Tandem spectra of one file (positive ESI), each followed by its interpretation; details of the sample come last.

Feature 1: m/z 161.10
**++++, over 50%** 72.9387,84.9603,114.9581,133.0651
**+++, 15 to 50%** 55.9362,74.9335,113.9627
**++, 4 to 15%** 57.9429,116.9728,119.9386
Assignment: Reads as inorganic or metal-containing ion. This scan alone may not settle the call. (p = 0.78). Elutes at 58 s.

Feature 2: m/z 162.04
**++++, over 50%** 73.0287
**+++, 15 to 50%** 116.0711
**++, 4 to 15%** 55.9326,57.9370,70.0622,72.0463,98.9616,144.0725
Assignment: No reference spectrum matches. No formula scored well. Elutes at 60 s.

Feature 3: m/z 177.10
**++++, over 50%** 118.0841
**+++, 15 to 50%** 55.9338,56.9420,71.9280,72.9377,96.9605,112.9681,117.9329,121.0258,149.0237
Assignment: Reads as inorganic or metal-containing ion. This scan alone may not settle the call. (p = 0.78). Elutes at 58 s.

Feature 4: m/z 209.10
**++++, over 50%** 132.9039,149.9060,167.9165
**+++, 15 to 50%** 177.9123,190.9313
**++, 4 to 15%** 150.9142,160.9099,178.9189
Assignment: Reads as inorganic or metal-containing ion. (p = 0.80). Elutes at 59 s.

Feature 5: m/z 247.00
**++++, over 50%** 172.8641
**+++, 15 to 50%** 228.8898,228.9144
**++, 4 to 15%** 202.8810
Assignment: Reads as inorganic or metal-containing ion. This scan alone may not settle the call. (p = 0.78). Elutes at 59 s.

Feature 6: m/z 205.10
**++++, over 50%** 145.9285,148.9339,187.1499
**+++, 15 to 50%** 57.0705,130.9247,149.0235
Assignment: Reads as inorganic or metal-containing ion. This scan alone may not settle the call. (p = 0.78). Elutes at 59 s.

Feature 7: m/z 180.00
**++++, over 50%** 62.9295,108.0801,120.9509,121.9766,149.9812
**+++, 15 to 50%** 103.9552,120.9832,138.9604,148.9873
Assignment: Reads as inorganic or metal-containing ion. (p = 0.80). Elutes at 59 s.

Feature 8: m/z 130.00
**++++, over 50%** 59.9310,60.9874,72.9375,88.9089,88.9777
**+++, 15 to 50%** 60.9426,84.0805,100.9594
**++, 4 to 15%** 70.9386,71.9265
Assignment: Reads as inorganic or metal-containing ion. (p = 0.80). Elutes at 59 s.

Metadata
MS platform: ABI Sciex 5600 TripleTOF
Run type: standard
Run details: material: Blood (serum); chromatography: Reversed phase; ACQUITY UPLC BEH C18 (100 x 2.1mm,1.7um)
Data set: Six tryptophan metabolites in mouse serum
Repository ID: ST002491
